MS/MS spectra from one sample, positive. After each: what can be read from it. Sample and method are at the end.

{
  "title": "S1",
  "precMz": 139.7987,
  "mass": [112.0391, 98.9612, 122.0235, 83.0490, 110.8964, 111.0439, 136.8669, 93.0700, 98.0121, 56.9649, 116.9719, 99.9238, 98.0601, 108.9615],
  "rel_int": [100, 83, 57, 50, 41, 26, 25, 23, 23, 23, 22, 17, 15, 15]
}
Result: Unknown. tR 3.1 min.

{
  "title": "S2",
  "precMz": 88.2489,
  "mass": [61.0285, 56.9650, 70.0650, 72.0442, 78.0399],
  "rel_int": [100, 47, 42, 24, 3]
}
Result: Unknown. tR 3.1 min.

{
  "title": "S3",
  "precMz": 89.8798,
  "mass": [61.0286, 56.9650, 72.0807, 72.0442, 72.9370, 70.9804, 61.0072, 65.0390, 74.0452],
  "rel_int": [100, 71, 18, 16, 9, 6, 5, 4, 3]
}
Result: No confident match or formula. tR 3.2 min.

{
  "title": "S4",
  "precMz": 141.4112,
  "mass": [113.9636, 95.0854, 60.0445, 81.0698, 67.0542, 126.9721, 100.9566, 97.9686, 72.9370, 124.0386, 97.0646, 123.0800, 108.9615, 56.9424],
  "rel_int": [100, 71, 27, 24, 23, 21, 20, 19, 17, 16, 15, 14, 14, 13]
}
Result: Not annotated. tR 3.3 min.

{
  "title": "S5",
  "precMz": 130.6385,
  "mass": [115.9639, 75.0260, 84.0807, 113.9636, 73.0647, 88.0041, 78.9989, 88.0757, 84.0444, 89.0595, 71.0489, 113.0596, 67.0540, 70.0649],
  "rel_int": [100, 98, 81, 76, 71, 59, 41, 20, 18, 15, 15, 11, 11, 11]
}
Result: No annotation. tR 3.3 min.

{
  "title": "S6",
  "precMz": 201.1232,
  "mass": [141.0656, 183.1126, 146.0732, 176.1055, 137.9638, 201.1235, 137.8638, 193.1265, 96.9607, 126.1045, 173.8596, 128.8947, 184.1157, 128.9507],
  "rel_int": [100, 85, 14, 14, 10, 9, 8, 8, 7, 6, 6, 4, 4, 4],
  "ion": ["C6H9N2O2+ (C3H8O lost)", "C9H15N2O2+ (H2O lost)", "", "", "", "C9H17N2O3+ (precursor)", "", "", "", "", "", "", "", ""]
}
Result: Ion formula probably C9H17N2O3+. tR 3.3 min.

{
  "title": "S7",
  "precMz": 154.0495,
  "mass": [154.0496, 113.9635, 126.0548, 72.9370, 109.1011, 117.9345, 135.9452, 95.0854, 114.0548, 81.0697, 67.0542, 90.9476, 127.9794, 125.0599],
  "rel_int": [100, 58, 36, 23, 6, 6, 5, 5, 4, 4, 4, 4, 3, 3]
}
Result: C7H8NO3+; most likely C7H7NO3 as [M+H]+. No structure assigned. tR 3.4 min.

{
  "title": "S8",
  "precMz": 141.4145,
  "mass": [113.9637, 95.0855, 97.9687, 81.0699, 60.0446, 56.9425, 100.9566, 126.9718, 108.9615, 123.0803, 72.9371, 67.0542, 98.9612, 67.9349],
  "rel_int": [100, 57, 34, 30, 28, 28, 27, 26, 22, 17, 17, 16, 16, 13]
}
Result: Unassigned. tR 3.4 min.

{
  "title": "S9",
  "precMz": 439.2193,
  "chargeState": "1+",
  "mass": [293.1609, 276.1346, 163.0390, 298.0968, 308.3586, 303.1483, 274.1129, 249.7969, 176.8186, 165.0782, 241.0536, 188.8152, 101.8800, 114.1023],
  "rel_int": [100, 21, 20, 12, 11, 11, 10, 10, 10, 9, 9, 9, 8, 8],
  "ion": ["C14H21N4O3+ (C6H10O4 lost)", "C14H18N3O3+ (C6H13NO4 lost)", "C9H7O3+", "", "", "", "", "", "", "", "", "", "", "C5H12N3+"]
}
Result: C20H31N4O7+; most likely C20H30N4O7 as [M+H]+. No structure assigned. This scan alone may not settle the call. tR 3.4 min.

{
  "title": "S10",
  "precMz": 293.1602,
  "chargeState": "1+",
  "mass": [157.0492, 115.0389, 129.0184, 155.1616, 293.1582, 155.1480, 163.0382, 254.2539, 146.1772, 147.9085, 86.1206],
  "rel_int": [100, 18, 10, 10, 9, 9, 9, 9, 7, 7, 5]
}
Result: Ion formula C14H21N4O3+; adduct and structure open. This scan alone may not settle the call. tR 3.4 min.

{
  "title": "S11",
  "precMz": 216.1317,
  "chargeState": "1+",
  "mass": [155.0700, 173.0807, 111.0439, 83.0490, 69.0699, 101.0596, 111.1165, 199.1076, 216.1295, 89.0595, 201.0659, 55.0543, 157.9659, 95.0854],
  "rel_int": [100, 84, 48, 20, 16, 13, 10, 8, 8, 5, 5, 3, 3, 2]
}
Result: Fragments with one fitting formula: 89.0595 C4H9O2+. tR 3.5 min.

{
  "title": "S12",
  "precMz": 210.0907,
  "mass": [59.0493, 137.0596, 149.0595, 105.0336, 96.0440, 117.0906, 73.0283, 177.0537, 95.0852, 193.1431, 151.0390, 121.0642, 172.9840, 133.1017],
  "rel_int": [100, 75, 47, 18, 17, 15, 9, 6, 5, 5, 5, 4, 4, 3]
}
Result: Fragments with one fitting formula: 73.0283 C3H5O2+, 59.0493 C3H7O+. tR 3.5 min.

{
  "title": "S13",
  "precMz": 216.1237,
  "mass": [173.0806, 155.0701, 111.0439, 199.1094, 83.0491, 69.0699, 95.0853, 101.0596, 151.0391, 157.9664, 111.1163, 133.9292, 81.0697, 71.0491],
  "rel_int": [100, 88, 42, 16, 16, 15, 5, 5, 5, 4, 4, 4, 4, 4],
  "ion": ["C8H13O4+ (C2H5N lost)", "C8H11O3+ (C2H7NO lost)", "C6H7O2+ (C4H11NO2 lost)", "", "C5H7O+ (C5H11NO3 lost)", "C5H9+ (C5H9NO4 lost)", "C7H11+ (C3H7NO4 lost)", "C5H9O2+ (C5H9NO2 lost)", "", "", "C8H15+ (C2H3NO4 lost)", "", "C6H9+ (C4H9NO4 lost)", ""]
}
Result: C10H18NO4+; most likely C10H14O4 as [M+NH4]+. No structure assigned. tR 3.5 min.
Candidates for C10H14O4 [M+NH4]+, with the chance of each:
  bis(ethenyl) hexanedioate, C=COC(=O)CCCCC(=O)OC=C 0.31
  none of these 0.69

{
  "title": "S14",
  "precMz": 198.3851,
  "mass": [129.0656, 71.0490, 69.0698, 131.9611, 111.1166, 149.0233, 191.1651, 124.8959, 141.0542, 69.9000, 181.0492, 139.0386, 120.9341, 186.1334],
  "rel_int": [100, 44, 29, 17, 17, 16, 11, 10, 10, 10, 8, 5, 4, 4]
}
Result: Unassigned. tR 3.5 min.

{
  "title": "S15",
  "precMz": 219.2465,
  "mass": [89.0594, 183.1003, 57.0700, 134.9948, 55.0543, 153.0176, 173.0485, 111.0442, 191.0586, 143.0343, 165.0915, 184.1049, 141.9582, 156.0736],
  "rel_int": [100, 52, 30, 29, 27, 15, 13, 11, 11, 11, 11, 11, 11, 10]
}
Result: Unknown. tR 3.5 min.

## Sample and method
Listed for the study as a whole: Aspergillaceae sp., Meruliaceae sp.
Instrument: Q Exactive Plus
Sample: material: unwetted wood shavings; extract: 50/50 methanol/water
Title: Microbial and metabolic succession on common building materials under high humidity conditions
Tags: metabolomics, built environment, wood
